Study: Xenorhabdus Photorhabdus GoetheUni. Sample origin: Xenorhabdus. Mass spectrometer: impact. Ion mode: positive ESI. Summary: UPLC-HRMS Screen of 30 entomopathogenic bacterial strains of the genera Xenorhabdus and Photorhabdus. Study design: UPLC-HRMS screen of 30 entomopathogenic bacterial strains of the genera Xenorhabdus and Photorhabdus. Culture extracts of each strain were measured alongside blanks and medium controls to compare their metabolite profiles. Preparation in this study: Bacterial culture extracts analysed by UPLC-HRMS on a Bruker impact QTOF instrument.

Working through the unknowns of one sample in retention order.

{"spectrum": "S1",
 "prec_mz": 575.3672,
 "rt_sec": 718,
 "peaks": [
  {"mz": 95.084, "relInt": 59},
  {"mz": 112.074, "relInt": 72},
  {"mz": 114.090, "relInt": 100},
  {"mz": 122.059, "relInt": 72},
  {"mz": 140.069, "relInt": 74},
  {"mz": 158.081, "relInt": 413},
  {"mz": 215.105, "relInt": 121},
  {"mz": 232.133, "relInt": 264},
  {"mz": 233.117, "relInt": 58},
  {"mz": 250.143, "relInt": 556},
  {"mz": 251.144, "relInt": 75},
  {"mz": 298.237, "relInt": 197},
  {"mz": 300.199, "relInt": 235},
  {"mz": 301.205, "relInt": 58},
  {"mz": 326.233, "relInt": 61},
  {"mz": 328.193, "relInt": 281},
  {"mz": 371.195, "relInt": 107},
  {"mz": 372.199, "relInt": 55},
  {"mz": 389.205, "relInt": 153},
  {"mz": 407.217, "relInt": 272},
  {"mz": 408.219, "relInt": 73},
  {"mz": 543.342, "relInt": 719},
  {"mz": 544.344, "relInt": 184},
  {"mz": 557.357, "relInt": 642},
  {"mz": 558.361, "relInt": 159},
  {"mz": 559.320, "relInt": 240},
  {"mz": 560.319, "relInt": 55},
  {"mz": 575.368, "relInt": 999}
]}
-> Neutral losses: H2O to 557.357, CH4O to 543.342. Formula candidates: C32H51N2O7+ 0.27.

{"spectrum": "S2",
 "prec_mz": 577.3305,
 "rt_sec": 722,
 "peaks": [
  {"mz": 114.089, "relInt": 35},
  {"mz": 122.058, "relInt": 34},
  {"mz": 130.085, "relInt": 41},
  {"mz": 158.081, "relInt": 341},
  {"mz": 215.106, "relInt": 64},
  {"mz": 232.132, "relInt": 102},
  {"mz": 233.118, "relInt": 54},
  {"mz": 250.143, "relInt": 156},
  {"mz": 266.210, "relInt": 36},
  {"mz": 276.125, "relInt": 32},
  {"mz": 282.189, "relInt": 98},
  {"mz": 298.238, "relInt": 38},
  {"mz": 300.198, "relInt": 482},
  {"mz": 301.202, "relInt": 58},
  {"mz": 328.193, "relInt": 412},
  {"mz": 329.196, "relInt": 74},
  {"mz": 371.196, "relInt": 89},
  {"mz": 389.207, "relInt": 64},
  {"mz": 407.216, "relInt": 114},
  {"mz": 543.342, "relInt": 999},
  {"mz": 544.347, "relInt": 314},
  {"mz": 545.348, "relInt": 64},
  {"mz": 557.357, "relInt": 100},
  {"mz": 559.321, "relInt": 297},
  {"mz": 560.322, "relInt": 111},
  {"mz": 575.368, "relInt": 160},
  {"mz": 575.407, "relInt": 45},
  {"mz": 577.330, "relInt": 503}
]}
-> Neutral losses: H2O to 559.321, H2S to 543.342.

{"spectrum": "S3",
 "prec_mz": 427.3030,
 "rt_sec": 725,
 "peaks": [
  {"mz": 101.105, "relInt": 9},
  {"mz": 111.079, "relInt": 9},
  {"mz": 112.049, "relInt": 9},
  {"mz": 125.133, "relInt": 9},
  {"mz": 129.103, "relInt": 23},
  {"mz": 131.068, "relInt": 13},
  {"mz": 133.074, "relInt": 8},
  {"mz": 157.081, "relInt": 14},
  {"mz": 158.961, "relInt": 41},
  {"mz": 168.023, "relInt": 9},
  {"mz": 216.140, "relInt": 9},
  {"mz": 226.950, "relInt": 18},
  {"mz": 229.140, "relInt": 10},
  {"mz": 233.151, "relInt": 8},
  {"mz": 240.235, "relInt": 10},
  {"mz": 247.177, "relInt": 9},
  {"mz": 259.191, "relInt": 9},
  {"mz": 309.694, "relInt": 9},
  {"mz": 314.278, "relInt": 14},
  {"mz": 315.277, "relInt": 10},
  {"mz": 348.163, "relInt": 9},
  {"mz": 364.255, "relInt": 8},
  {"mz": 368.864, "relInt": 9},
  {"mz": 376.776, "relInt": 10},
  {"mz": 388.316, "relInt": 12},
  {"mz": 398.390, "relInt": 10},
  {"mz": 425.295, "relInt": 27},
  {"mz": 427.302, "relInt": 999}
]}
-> Low-mass fragments fit 125.133 C9H17+, 101.105 C5H13N2+.

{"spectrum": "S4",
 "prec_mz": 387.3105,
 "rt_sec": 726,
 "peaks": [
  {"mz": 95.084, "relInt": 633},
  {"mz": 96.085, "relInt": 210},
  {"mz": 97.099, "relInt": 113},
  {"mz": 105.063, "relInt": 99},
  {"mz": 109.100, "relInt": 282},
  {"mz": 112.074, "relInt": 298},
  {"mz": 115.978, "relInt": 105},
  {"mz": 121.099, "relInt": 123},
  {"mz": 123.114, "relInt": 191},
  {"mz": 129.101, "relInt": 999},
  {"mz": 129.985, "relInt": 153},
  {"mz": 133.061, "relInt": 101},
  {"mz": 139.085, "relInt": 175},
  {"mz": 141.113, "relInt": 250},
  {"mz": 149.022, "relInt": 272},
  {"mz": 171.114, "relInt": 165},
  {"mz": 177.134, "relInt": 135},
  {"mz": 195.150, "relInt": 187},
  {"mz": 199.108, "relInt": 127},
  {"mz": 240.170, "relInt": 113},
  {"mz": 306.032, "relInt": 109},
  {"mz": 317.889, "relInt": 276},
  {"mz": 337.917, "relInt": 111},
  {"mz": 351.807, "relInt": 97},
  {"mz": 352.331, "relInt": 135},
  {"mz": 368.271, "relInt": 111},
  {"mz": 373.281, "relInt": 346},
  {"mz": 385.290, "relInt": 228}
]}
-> Low-mass fragments fit 105.063 C3H9N2O2+, 97.099 C7H13+.

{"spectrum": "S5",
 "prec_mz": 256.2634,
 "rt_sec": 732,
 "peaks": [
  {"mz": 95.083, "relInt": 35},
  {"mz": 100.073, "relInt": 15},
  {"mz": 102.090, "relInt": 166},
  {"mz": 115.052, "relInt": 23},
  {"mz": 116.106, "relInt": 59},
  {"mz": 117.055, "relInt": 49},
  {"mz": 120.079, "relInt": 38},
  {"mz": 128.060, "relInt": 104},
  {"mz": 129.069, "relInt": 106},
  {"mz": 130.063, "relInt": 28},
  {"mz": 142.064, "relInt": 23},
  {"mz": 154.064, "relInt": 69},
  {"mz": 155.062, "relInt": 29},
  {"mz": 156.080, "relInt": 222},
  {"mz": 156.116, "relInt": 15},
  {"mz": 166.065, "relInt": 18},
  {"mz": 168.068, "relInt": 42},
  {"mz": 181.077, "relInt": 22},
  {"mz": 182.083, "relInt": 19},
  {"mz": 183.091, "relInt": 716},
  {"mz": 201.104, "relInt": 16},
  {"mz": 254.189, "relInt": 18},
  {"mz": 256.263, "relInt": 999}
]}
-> Ion formula probably C16H34NO+. This scan alone may not settle the call.

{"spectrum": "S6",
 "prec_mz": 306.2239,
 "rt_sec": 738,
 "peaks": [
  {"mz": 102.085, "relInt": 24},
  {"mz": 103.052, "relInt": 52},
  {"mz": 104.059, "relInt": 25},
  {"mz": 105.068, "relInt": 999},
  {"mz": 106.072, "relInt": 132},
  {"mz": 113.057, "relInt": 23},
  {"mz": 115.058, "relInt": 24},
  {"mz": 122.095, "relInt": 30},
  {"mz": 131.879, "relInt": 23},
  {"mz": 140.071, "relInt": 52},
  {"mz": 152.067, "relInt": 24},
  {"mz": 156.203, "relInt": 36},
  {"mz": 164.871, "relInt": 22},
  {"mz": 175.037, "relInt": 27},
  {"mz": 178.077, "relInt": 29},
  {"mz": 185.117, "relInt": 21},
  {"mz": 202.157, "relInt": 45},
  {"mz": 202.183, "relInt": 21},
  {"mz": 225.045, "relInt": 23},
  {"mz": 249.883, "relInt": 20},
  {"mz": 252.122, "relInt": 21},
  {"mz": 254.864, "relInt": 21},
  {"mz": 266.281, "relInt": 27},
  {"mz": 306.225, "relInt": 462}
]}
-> Formula candidates: C15H32NO5+ 0.14.

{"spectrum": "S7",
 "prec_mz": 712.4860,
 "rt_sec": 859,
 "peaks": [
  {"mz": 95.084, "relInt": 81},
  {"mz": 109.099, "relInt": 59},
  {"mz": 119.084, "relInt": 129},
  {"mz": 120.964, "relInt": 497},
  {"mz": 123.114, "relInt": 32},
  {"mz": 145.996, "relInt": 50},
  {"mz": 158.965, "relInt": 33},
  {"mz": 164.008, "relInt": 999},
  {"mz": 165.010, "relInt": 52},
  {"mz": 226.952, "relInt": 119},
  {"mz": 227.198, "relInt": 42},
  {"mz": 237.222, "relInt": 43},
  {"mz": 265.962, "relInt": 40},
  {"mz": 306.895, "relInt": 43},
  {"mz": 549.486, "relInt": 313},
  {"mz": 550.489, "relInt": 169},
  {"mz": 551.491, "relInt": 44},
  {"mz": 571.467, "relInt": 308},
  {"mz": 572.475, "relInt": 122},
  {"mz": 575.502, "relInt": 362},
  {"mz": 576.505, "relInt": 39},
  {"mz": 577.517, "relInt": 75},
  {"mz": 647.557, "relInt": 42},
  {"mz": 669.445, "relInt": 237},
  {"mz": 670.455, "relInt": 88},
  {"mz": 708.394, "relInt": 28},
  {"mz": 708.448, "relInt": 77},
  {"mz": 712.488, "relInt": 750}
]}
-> C37H72NNaO8P+; most likely C37H72NO8P as [M+Na]+. No structure assigned.
Peak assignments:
  m/z 712.488 precursor
  m/z 669.445 C35H67NaO8P+ (loss of C2H5N)
  m/z 577.517 C35H70NaO4+ (loss of C2H2NO4P)
  m/z 575.502 C35H68NaO4+ (loss of C2H4NO4P)
  m/z 571.467 C35H64NaO4+ (loss of C2H8NO4P)
  m/z 227.198 C14H27O2+
  m/z 145.996 C2H6NNaO3P+
  m/z 119.084 C9H11+

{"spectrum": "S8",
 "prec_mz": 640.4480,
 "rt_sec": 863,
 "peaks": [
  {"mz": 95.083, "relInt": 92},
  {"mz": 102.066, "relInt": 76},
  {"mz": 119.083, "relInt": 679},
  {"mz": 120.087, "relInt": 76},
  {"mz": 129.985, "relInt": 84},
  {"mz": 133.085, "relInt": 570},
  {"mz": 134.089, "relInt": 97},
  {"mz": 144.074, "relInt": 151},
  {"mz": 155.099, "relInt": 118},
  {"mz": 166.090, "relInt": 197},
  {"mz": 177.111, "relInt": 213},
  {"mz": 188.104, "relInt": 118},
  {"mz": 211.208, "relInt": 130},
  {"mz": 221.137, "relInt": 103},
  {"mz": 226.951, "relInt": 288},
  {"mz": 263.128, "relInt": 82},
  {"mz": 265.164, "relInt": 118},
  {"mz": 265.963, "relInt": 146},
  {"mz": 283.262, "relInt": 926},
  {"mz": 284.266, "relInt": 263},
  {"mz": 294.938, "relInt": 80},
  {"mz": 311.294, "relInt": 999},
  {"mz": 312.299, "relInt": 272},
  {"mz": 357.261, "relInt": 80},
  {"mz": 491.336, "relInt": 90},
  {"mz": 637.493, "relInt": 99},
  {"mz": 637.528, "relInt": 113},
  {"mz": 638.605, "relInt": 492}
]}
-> Unassigned.

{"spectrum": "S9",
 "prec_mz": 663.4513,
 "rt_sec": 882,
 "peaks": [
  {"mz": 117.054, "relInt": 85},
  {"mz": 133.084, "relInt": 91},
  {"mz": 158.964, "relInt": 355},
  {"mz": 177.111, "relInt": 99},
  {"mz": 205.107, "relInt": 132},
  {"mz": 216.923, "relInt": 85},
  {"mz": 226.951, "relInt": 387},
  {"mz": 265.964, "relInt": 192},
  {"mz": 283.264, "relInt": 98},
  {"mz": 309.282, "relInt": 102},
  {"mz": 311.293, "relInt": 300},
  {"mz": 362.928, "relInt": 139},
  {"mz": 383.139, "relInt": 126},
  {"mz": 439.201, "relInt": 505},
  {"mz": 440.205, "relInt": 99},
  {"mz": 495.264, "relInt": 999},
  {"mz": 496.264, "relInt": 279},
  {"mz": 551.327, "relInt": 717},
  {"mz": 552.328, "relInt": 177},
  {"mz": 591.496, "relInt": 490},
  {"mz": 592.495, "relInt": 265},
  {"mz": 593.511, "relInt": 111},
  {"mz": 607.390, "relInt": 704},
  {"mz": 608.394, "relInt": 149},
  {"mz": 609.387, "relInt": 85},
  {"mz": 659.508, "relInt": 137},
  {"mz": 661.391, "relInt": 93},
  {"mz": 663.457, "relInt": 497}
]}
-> [M+H]+ of C42H63O4P; best candidate, uncertain: Tris(2,4-di-tert-butylphenyl)phosphate, CC(C)(C)c1ccc(OP(=O)(Oc2ccc(C(C)(C)C)cc2C(C)(C)C)Oc2ccc(C(C)(C)C)cc2C(C)(C)C)c(C(C)(C)C)c1.
Possible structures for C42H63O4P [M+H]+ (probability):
  0.51 Tris(2,4-di-tert-butylphenyl)phosphate, CC(C)(C)c1ccc(OP(=O)(Oc2ccc(C(C)(C)C)cc2C(C)(C)C)Oc2ccc(C(C)(C)C)cc2C(C)(C)C)c(C(C)(C)C)c1
  0.06 tris(2,6-ditert-butylphenyl) phosphate, CC(C)(C)c1cccc(C(C)(C)C)c1OP(=O)(Oc1c(C(C)(C)C)cccc1C(C)(C)C)Oc1c(C(C)(C)C)cccc1C(C)(C)C
  0.03 tris(2,5-ditert-butylphenyl) phosphate, CC(C)(C)c1ccc(C(C)(C)C)c(OP(=O)(Oc2cc(C(C)(C)C)ccc2C(C)(C)C)Oc2cc(C(C)(C)C)ccc2C(C)(C)C)c1
  0.40 other
Peak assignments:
  m/z 607.390 C38H56O4P+ (loss of C4H8)
  m/z 551.327 C34H48O4P+ (loss of C8H16)
  m/z 495.264 C30H40O4P+ (loss of C12H24)
  m/z 439.201 C26H32O4P+
  m/z 383.139 C22H24O4P+

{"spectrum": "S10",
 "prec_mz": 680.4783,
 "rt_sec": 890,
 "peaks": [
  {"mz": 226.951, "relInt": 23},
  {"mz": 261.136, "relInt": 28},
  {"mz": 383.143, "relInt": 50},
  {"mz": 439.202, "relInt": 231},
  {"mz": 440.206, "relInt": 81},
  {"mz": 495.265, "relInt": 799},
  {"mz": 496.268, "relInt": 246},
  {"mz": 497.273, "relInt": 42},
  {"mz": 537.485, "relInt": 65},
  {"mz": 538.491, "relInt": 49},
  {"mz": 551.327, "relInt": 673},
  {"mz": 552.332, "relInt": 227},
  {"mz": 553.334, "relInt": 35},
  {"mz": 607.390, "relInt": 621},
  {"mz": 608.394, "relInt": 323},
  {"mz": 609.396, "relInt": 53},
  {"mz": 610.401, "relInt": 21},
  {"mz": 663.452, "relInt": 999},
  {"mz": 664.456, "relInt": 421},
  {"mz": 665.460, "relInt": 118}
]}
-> Likely Tris(2,4-di-tert-butylphenyl)phosphate, CC(C)(C)c1ccc(OP(=O)(Oc2ccc(C(C)(C)C)cc2C(C)(C)C)Oc2ccc(C(C)(C)C)cc2C(C)(C)C)c(C(C)(C)C)c1 (C42H63O4P, [M+NH4]+).
Possible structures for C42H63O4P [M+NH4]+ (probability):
  0.80 Tris(2,4-di-tert-butylphenyl)phosphate, CC(C)(C)c1ccc(OP(=O)(Oc2ccc(C(C)(C)C)cc2C(C)(C)C)Oc2ccc(C(C)(C)C)cc2C(C)(C)C)c(C(C)(C)C)c1
  0.20 other
Peak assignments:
  m/z 663.452 C42H64O4P+ (loss of NH3)
  m/z 607.390 C38H56O4P+ (loss of C4H11N)
  m/z 551.327 C34H48O4P+ (loss of C8H19N)
  m/z 538.491 C37H64NO+ (loss of C5H3O3P)
  m/z 495.265 C30H40O4P+ (loss of C12H27N)
  m/z 439.202 C26H32O4P+

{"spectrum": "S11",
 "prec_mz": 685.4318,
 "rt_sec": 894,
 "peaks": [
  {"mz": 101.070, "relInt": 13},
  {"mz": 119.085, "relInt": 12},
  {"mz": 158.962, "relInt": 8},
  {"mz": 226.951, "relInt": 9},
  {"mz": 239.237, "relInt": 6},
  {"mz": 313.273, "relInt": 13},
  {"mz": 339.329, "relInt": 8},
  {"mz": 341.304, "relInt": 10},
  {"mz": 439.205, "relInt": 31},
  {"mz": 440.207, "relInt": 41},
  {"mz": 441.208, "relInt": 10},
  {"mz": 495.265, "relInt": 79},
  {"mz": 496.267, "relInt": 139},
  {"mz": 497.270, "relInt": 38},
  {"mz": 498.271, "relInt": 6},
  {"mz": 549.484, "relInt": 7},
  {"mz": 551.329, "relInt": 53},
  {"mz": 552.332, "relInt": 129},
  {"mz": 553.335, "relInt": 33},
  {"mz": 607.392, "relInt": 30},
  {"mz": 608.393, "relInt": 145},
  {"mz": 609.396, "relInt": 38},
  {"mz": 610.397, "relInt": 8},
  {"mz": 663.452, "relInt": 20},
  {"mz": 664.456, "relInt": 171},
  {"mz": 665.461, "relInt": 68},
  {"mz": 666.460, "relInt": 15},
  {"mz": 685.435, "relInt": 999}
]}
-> C42H63NaO4P+; most likely C42H63O4P as [M+Na]+. No structure assigned.
Possible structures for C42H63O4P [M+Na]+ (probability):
  0.30 Tris(2,4-di-tert-butylphenyl)phosphate, CC(C)(C)c1ccc(OP(=O)(Oc2ccc(C(C)(C)C)cc2C(C)(C)C)Oc2ccc(C(C)(C)C)cc2C(C)(C)C)c(C(C)(C)C)c1
  0.70 other
Peak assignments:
  m/z 685.435 precursor
  m/z 551.329 C34H48O4P+ (loss of C8H15Na)
  m/z 495.265 C30H40O4P+ (loss of C12H23Na)
  m/z 119.085 C9H11+
